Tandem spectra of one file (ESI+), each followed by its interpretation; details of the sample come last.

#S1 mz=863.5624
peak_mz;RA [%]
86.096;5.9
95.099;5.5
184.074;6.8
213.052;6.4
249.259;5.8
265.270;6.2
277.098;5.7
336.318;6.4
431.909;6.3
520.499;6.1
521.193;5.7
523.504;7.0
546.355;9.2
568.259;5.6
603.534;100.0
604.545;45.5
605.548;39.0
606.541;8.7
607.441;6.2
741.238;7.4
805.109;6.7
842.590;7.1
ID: Best ion formula, uncertain: C45H84O13P+. This scan alone may not settle the call. Observed at 7.5 min.

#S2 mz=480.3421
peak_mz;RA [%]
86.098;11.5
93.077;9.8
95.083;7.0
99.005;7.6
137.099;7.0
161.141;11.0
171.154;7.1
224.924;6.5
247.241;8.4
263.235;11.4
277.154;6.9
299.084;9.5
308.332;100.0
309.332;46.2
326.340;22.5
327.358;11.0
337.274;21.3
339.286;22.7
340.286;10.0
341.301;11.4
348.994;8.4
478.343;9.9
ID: Best ion formula, uncertain: C24H51NO6P+. Observed at 7.9 min.

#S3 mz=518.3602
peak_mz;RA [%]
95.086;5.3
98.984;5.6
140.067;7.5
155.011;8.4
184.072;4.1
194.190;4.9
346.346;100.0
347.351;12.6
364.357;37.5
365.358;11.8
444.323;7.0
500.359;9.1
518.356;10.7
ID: C27H53NO6P+; most likely C27H52NO6P as [M+H]+. No structure assigned. Observed at 7.9 min.

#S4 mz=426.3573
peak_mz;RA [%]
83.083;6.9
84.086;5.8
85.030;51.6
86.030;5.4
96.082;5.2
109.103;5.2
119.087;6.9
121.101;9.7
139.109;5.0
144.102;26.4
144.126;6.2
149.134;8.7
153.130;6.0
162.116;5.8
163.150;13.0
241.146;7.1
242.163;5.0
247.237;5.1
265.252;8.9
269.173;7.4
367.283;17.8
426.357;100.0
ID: Neutral losses: C3H9N to 367.283. Composition C25H48NO4+; not identified further. Observed at 7.7 min.

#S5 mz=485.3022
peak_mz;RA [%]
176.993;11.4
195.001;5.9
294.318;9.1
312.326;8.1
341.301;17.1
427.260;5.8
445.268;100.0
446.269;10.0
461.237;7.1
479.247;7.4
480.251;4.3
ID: Ranked ion formulas (unconfirmed): C26H46O6P+, score 0.29. Observed at 7.6 min.

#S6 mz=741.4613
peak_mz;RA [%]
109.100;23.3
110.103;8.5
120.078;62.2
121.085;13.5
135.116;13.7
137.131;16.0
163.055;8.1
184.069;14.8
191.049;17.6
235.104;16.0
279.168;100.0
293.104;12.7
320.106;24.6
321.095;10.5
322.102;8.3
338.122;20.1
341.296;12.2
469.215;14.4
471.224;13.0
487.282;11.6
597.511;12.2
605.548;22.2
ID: Fragments with one fitting formula: 135.116 C10H15+, 109.100 C8H13+. Observed at 7.5 min.

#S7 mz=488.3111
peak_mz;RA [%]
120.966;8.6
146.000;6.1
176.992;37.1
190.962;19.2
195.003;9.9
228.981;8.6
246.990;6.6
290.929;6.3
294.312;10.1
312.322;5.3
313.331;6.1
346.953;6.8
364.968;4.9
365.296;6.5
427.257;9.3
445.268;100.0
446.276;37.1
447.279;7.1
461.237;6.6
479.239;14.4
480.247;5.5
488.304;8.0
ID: Tentatively the lipid LPE O-18:1 (C23H48NO6P, [M+Na]+). Observed at 7.6 min.

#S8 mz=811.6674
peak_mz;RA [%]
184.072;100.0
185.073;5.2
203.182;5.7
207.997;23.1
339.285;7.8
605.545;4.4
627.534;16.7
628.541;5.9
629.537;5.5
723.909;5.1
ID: C47H92N2O6P+; most likely C47H91N2O6P as [M+H]+. No structure assigned. Observed at 7.8 min.

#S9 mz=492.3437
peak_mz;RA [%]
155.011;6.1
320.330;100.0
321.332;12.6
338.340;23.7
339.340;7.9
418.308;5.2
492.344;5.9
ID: Likely the lipid LPE O-20:2 (C25H50NO6P, [M+H]+). Observed at 7.7 min.

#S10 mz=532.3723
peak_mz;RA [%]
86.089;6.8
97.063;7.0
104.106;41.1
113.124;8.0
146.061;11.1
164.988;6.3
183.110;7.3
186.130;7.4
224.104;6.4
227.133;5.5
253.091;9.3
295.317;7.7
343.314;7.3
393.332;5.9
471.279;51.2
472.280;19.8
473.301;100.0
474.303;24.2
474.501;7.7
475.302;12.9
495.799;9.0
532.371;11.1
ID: C26H56NNaO6P+; most likely C26H56NO6P as [M+Na]+. No structure assigned. Observed at 7.6 min.

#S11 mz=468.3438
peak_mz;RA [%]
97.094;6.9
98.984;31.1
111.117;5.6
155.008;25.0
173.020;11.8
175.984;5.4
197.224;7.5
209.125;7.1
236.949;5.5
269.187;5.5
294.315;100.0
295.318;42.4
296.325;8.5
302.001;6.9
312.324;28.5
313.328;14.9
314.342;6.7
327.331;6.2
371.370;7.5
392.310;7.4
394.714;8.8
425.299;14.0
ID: Likely the lipid LPE O-18:0 (C23H50NO6P, [M+H]+). Observed at 7.5 min.

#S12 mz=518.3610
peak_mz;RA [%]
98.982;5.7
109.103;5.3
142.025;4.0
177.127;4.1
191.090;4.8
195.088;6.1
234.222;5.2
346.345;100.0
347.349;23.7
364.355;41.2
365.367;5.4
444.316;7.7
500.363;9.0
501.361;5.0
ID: C27H53NO6P+; most likely C27H52NO6P as [M+H]+. No structure assigned. Observed at 7.9 min.

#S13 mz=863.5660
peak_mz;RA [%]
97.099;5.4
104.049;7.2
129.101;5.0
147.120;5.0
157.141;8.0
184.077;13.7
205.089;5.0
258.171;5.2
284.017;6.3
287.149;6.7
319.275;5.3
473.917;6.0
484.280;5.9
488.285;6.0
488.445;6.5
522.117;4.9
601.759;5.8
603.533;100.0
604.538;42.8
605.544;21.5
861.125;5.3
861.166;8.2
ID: C45H84O13P+; most likely C45H83O13P as [M+H]+. No structure assigned. Observed at 7.5 min.

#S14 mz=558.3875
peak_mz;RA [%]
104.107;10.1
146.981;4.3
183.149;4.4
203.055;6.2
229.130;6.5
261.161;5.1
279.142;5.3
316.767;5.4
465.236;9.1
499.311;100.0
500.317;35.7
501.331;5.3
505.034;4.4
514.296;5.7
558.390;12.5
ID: Neutral losses: C3H9N to 499.311. C28H58NNaO6P+; most likely C28H58NO6P as [M+Na]+. No structure assigned. Observed at 7.7 min.

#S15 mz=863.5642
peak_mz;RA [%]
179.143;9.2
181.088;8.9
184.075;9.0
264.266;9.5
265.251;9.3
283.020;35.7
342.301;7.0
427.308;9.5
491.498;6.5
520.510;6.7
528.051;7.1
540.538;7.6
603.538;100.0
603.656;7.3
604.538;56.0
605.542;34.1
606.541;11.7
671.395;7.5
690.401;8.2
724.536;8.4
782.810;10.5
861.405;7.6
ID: Best ion formula, uncertain: C45H84O13P+. This scan alone may not settle the call. Observed at 8.0 min.

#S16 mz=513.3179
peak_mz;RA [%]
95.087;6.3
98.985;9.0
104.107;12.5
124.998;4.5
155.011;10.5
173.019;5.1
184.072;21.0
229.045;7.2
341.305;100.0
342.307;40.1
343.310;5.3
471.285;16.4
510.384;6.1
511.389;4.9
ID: Composition C24H50O9P+; not identified further. This scan alone may not settle the call. Observed at 7.8 min.

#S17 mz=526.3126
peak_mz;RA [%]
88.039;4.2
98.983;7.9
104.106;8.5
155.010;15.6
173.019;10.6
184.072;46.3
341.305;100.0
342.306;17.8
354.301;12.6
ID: Tentatively the lipid LPS 18:0 (C24H48NO9P, [M+H]+). Observed at 7.5 min.

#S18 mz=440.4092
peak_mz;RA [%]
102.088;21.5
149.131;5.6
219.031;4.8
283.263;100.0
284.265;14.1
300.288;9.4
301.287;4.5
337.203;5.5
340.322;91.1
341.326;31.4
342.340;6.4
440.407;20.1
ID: Best ion formula, uncertain: C27H54NO3+. This scan alone may not settle the call. Observed at 7.9 min.

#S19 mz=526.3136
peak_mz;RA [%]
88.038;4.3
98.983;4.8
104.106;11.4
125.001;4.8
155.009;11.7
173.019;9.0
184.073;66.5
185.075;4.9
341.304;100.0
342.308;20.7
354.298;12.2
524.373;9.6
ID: Tentatively the lipid LPS 18:0 (C24H48NO9P, [M+H]+). Observed at 7.5 min.

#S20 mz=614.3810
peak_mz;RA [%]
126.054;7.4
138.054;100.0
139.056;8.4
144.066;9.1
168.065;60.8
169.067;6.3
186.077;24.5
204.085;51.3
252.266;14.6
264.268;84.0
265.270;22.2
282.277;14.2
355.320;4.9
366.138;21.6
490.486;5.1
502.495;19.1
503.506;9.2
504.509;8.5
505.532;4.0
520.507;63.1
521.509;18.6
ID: Fragments with one fitting formula: 168.065 C8H10NO3+, 138.054 C7H8NO2+, 126.054 C6H8NO2+. Observed at 7.7 min.

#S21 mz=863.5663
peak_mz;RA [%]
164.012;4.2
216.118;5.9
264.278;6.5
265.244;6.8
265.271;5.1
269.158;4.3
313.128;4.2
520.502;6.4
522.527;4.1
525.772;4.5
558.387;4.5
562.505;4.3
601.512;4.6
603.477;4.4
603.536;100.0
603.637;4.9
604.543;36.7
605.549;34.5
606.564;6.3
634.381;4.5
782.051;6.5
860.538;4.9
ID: Best ion formula, uncertain: C45H84O13P+. This scan alone may not settle the call. Observed at 7.8 min.

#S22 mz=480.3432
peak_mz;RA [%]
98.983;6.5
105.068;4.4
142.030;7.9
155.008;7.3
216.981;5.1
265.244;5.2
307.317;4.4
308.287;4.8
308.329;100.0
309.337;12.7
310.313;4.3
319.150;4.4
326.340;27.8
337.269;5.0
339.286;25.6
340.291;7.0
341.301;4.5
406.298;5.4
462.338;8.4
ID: Best ion formula, uncertain: C24H51NO6P+. Observed at 7.9 min.

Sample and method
Species: Homo sapiens
Mass spectrometer: maXis
Clinical group: cystic fibrosis
Extract: ethyl acetate and methanol
Material: sputum
Method: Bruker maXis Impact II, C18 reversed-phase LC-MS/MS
Project: Longitudinal CF Sputum Samples
MassIVE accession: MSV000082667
